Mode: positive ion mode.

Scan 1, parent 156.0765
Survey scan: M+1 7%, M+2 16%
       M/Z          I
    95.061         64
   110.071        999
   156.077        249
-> Precursor loses CH2O2 to 110.071. Fragments: 110.071 C5H8N3+, 95.061 C5H7N2+. Likely formula C6H9N3O2 ([M+H]+, ion C6H10N3O2+). (p = 0.77). RT = 13.3 min Energy setting: 35.
Ranked candidates for C6H9N3O2 [M+H]+: histidine, NC(Cc1c[nH]cn1)C(=O)O, p=34%; 3-(1-Pyrazolyl)-alanine, NC(Cn1cccn1)C(=O)O, p=4%; Cc1ncc(N)n1CC(=O)O (in silico), p=3%; other, p=59%

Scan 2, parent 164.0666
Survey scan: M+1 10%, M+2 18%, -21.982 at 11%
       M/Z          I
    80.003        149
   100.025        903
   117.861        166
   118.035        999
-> Likely magnesium adduct ion: MgC6H10N3O+. A better scan would help confirm this. (p = 0.85). RT = 13.8 min Energy setting: 35.

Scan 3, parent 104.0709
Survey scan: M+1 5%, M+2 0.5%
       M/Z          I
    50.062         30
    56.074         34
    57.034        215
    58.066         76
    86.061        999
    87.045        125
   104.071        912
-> Precursor loses NH3 to 87.045, H2O to 86.061. Peaks explained: 87.045 C4H7O2+, 86.061 C4H8NO+, 58.066 C3H8N+, 57.034 C3H5O+. Tentatively 3-aminoisobutanoic acid, CC(CN)C(=O)O (C4H9NO2, [M+H]+). (p = 0.62). RT = 13.9 min Energy setting: 35.
Ranked candidates for C4H9NO2 [M+H]+: 3-aminoisobutanoic acid, CC(CN)C(=O)O, p=62%; other, p=38%

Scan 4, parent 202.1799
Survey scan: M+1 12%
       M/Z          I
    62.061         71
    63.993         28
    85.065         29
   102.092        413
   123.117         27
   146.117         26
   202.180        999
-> Likely 4-Hydroxy-1-(2-hydroxyethyl)-2,2,6,6-tetramethylpiperidine, CC1(C)CC(O)CC(C)(C)N1CCO (C11H23NO2, [M+H]+). (p = 0.78). RT = 13.6 min Energy setting: 35.
Ranked candidates for C11H23NO2 [M+H]+: 4-Hydroxy-1-(2-hydroxyethyl)-2,2,6,6-tetramethylpiperidine, CC1(C)CC(O)CC(C)(C)N1CCO, p=78%; 1-(2-hydroxyethyl)-2,2,5,6-tetramethylpiperidin-4-ol, CC1C(O)CC(C)(C)N(CCO)C1C, p=4%; 1-(2-hydroxyethyl)-2,2,5,5-tetramethylpiperidin-4-ol, CC1(C)CN(CCO)C(C)(C)CC1O, p=4%; other, p=14%

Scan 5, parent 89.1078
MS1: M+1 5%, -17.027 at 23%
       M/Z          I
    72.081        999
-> Precursor loses NH3 to 72.081. Likely Putrescine, NCCCCN (C4H12N2, [M+H]+). Class: Organonitrogen compounds. (p = 0.90). RT = 13.6 min Energy setting: 35.
Ranked candidates for C4H12N2 [M+H]+: Putrescine, NCCCCN, p=90%; other, p=10%

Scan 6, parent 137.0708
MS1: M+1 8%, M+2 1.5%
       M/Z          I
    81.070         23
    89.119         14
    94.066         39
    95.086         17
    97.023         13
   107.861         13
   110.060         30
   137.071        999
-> Precursor loses HCN to 110.060, HNCO to 94.066. Assigned ions: 110.060 C6H8NO+, 94.066 C6H8N+. Likely formula C7H9N2O ([M]+, ion C7H9N2O+). (p = 0.79). RT = 13.4 min Energy setting: 40.
Ranked candidates for C7H9N2O [M]+: 1-Methylnicotinamide, C[n+]1cccc(C(N)=O)c1, p=42%; other, p=58%

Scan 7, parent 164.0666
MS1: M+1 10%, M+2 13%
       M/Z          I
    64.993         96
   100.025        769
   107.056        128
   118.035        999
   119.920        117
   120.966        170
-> Likely magnesium adduct ion: MgC6H10N3O+. A better scan would help confirm this. (p = 0.88). RT = 13.4 min Energy setting: 35.

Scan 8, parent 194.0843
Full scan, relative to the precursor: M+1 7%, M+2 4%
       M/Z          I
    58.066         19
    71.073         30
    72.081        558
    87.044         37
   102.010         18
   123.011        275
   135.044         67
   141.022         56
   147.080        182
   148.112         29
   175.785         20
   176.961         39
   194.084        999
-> Fragments: 123.011 C3H7O3S+, 87.044 C4H7O2+, 72.081 C4H10N+. Best ion formula, uncertain: C7H16NO3S+. (p = 0.77). RT = 13.7 min Energy setting: 35.

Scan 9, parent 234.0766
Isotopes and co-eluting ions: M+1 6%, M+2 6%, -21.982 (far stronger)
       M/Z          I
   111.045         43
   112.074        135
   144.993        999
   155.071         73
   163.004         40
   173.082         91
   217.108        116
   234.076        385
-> Tentatively C[N+](C)(CCO)CCCS(=O)(=O)[O-] (C7H17NO4S, [M+Na]+). (p = 0.59). RT = 13.3 min Energy setting: 35.
Ranked candidates for C7H17NO4S [M+Na]+: C[N+](C)(CCO)CCCS(=O)(=O)[O-], p=59%; other, p=41%

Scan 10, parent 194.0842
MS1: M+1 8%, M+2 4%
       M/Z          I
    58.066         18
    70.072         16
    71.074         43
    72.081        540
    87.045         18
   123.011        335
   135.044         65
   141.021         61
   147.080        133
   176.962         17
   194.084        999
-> Assigned ions: 123.011 C3H7O3S+, 72.081 C4H10N+. Best ion formula, uncertain: C7H16NO3S+. (p = 0.77). RT = 13.3 min Energy setting: 35.

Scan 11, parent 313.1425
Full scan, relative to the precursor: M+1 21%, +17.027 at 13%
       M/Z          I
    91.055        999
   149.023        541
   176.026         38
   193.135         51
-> [M+H]+ of C19H20O4; probably Benzyl butyl phthalate, CCCCOC(=O)c1ccccc1C(=O)OCc1ccccc1 or a near isomer. Class: Benzene and substituted derivatives. (p = 0.86). RT = 13.6 min Energy setting: 35.
Ranked candidates for C19H20O4 [M+H]+: Benzyl butyl phthalate, CCCCOC(=O)c1ccccc1C(=O)OCc1ccccc1, p=86%; other, p=14%

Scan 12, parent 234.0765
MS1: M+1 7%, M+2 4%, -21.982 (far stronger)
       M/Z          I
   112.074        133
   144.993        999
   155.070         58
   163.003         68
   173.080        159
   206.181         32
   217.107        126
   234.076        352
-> Tentatively C[N+](C)(CCO)CCCS(=O)(=O)[O-] (C7H17NO4S, [M+Na]+). (p = 0.59). RT = 13.7 min Energy setting: 35.
Ranked candidates for C7H17NO4S [M+Na]+: C[N+](C)(CCO)CCCS(=O)(=O)[O-], p=59%; other, p=41%

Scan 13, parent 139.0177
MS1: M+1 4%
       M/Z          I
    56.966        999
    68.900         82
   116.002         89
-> Likely calcium adduct ion: CaC4H7N2O+. A better scan would help confirm this. (p = 0.90). RT = 13.8 min Energy setting: 40.

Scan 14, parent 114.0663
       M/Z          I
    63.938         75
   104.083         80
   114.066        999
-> Best ion formula, uncertain: C4H8N3O+. A better scan would help confirm this. RT = 13.3 min Energy setting: 35.

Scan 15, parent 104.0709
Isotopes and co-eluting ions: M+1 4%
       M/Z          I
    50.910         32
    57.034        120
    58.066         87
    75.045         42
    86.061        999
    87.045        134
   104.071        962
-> Precursor loses NH3 to 87.045, H2O to 86.061. Tentatively 3-aminoisobutanoic acid, CC(CN)C(=O)O (C4H9NO2, [M+H]+). (p = 0.62). RT = 13.5 min Energy setting: 35.
Ranked candidates for C4H9NO2 [M+H]+: 3-aminoisobutanoic acid, CC(CN)C(=O)O, p=62%; other, p=38%

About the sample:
Organism: Mus musculus
Mass spectrometer: Thermo Q Exactive Orbitrap
Treatment: 13C-glucose infusion of dam for 3 hours
Health: normal pregnancy (euglycemic)
Time: embryonic day 15
Material: fetal brain
Genotype: wild type dam
This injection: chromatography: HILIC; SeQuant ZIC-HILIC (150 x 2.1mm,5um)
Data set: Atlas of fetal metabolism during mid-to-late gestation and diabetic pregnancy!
